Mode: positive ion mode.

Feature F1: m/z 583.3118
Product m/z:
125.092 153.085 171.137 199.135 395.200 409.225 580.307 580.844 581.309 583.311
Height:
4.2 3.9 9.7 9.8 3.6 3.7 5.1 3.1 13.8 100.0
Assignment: Ion formula probably C28H48NaO11+. This ion alone may not settle the call. Eluted at 4.8 min.

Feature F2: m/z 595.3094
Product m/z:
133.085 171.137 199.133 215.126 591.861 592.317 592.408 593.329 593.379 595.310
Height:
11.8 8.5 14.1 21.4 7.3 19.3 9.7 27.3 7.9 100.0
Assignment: Ion formula probably C29H48NaO11+. This ion alone may not settle the call. Eluted at 4.8 min.

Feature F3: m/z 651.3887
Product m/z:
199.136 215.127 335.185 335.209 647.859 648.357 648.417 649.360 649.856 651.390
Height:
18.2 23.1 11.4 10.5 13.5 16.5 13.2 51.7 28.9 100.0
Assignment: Ion formula probably C36H59O8S+. A better scan would help confirm this. Eluted at 4.9 min.

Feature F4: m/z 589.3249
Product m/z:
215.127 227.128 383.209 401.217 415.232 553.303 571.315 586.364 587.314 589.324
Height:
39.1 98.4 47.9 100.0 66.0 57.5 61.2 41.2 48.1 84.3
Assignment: Mass differences fit H2O to 571.315, 2 H2O to 553.303. Ion formula probably C29H49O12+. A better scan would help confirm this. Eluted at 4.9 min.

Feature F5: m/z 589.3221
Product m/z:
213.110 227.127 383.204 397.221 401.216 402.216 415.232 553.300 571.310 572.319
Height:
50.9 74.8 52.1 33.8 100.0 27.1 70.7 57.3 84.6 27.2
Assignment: Mass differences fit H2O to 571.310, 2 H2O to 553.300. Ion formula probably C29H49O12+. Eluted at 4.9 min.

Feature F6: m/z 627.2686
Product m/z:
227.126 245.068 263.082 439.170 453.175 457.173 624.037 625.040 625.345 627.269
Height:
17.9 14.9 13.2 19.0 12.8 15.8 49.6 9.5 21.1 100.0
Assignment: Ion formula probably C36H39N2O8+. This ion alone may not settle the call. Eluted at 4.9 min.

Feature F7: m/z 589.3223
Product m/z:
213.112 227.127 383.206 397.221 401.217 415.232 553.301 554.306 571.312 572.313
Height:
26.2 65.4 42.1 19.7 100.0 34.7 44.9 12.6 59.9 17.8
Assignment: Mass differences fit H2O to 571.312, 2 H2O to 553.301. Main product ions: 571.312 C29H47O11+, 553.301 C29H45O10+, 401.217 C20H33O8+, 227.127 C12H19O4+. Ion formula probably C29H49O12+. Eluted at 4.9 min.

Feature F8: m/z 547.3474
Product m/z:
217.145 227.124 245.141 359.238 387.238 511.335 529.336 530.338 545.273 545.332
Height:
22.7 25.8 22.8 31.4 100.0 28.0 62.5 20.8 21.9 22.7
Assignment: Mass differences fit H2O to 529.336. Ion formula C28H51O10+; adduct and structure open. A better scan would help confirm this. Eluted at 4.9 min.

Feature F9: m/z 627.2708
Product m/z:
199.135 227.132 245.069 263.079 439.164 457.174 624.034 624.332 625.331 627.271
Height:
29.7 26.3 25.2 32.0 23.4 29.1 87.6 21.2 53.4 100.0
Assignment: Ion formula probably C36H39N2O8+. This ion alone may not settle the call. Eluted at 4.9 min.

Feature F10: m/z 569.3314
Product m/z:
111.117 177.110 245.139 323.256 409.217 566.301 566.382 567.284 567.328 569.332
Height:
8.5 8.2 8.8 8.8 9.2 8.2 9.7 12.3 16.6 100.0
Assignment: Ion formula probably C30H49O10+. A better scan would help confirm this. Eluted at 4.9 min.

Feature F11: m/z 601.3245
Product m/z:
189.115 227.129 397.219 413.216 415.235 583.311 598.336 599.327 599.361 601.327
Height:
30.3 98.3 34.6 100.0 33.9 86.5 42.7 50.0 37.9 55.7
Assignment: Mass differences fit H2O to 583.311. No confident formula. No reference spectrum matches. Eluted at 4.9 min.

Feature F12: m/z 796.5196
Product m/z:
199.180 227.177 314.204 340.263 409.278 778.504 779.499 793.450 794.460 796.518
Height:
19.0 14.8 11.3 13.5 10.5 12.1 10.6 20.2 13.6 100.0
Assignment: No confident formula. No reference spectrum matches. Eluted at 4.9 min.

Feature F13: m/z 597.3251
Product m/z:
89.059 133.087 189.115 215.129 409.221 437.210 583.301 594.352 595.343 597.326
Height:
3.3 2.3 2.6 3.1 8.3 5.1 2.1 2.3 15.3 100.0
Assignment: Ion formula C29H50NaO11+; adduct and structure open. A better scan would help confirm this. Eluted at 5.0 min.

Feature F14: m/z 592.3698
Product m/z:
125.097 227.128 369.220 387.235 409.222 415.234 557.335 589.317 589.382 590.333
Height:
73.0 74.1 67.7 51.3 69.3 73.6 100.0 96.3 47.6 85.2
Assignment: Ion formula C29H54NO11+; adduct and structure open. A better scan would help confirm this. Eluted at 5.0 min.

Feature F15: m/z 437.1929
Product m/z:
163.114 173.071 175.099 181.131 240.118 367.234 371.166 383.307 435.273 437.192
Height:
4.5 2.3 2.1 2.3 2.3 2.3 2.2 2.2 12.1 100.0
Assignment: Ion formula probably C24H30NaO6+. A better scan would help confirm this. Eluted at 5.0 min.

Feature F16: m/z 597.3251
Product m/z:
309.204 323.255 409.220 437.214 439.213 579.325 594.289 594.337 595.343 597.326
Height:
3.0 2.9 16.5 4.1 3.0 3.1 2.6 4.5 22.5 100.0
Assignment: Ion formula C29H50NaO11+; adduct and structure open. A better scan would help confirm this. Eluted at 5.0 min.

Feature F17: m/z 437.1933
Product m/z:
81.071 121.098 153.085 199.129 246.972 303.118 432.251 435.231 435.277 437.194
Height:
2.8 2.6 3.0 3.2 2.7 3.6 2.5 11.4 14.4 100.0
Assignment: Ion formula probably C24H30NaO6+. Eluted at 5.0 min.

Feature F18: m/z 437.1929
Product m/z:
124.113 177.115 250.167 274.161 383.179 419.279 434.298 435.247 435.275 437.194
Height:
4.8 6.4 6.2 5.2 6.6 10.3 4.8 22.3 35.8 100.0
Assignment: Ion formula probably C24H30NaO6+. A better scan would help confirm this. Eluted at 5.0 min.

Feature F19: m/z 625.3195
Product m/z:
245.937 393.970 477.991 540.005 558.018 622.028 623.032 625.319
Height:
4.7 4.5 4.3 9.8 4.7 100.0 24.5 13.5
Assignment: Ion formula probably C30H50NaO12+. This ion alone may not settle the call. Some main peaks are unassigned, so the spectrum may be mixed. Eluted at 5.0 min.

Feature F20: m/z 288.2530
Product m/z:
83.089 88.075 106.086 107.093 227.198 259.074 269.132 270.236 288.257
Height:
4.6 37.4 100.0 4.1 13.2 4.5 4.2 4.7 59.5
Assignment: Low-mass fragments fit 106.086 C4H12NO2+, 88.075 C4H10NO+. Candidate ion formulas, none certain: C16H34NO3+ (34% of fragment height). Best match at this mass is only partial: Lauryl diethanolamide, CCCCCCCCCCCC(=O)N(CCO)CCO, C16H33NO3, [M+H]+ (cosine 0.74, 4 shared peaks). Eluted at 5.0 min.

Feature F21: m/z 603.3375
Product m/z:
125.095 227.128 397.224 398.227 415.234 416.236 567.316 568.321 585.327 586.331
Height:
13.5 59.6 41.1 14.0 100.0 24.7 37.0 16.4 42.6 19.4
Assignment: Mass differences fit H2O to 585.327, 2 H2O to 567.316. Peaks explained: 585.327 C30H49O11+, 415.234 C21H35O8+, 227.128 C12H19O4+. Ion formula probably C30H51O12+. Eluted at 5.0 min.

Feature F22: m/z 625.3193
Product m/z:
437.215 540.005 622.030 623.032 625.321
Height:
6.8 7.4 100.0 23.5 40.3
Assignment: Ion formula probably C30H50NaO12+. This ion alone may not settle the call. Some main peaks are unassigned, so the spectrum may be mixed. Eluted at 5.1 min.

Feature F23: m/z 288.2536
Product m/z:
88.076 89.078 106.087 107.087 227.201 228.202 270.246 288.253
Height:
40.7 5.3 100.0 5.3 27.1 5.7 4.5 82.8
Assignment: Tentatively Lauryl diethanolamide, CCCCCCCCCCCC(=O)N(CCO)CCO or a related isomer (C16H33NO3, [M+H]+). A better scan would help confirm this. Eluted at 5.1 min.
Possible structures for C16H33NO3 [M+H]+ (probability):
  Lauryl diethanolamide, CCCCCCCCCCCC(=O)N(CCO)CCO (0.54)
  not listed (0.46)

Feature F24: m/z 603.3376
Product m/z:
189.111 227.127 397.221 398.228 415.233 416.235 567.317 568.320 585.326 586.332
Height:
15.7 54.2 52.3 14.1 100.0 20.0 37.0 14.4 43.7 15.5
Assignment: Mass differences fit H2O to 585.326, 2 H2O to 567.317. Ion formula probably C30H51O12+. Eluted at 5.1 min.

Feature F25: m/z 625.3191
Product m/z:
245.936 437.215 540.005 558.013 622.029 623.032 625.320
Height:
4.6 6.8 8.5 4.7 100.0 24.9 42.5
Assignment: Ion formula probably C30H50NaO12+. This ion alone may not settle the call. Some main peaks are unassigned, so the spectrum may be mixed. Eluted at 5.1 min.

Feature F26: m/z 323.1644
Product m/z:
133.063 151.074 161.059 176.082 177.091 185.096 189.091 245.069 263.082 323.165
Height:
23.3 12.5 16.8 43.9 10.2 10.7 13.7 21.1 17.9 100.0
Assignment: Ion formula probably C21H23O3+. A better scan would help confirm this. Eluted at 5.1 min.

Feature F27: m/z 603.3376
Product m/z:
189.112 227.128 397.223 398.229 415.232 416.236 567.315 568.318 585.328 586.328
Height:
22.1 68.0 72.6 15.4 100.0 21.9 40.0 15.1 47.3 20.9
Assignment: Mass differences fit H2O to 585.328, 2 H2O to 567.315. Ion formula probably C30H51O12+. Eluted at 5.1 min.

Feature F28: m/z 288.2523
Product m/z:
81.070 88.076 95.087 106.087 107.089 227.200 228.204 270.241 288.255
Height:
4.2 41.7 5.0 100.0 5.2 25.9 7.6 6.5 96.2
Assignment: Candidate ion formulas, none certain: C16H34NO3+ (50% of fragment height). The first would be C16H33NO3 as [M+H]+. Assuming C16H34NO3+: fragments: 106.087 C4H12NO2+, 88.076 C4H10NO+. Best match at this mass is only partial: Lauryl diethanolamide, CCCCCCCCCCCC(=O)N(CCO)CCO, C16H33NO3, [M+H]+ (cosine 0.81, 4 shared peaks). Eluted at 5.1 min.

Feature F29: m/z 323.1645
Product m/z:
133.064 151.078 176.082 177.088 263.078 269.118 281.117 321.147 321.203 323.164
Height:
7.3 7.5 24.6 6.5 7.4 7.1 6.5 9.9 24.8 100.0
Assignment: Mass differences fit C3H6 to 281.117. Ion formula probably C21H23O3+. A better scan would help confirm this. Eluted at 5.1 min.

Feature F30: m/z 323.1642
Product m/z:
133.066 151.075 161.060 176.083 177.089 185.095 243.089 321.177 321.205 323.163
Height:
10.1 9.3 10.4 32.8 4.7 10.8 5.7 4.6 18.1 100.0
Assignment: Fragment formulas: 185.095 C13H13O+, 161.060 C10H9O2+. Ion formula probably C21H23O3+. Eluted at 5.1 min.

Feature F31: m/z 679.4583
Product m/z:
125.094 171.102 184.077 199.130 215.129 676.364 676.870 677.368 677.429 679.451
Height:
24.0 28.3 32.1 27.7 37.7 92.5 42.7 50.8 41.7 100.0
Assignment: Low-mass fragments fit 171.102 C9H15O3+. No confident formula. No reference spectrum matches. Eluted at 5.2 min.

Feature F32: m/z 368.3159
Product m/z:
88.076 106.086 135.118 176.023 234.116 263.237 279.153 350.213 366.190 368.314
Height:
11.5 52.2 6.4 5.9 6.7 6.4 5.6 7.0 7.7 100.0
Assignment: Tentatively the lipid FA 18:2 amide of diethanolamine (C22H41NO3, [M+H]+). Eluted at 5.2 min.

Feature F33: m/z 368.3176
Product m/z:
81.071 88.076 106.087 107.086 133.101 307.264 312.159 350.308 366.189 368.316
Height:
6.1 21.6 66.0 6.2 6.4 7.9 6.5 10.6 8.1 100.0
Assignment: Mass differences fit H2O to 350.308. Tentatively the lipid FA 18:2 amide of diethanolamine (C22H41NO3, [M+H]+). A better scan would help confirm this. Eluted at 5.2 min.

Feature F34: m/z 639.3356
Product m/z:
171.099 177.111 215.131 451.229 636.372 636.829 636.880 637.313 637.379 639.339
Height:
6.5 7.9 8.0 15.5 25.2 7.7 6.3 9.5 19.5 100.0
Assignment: No confident formula. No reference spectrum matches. Eluted at 5.3 min.
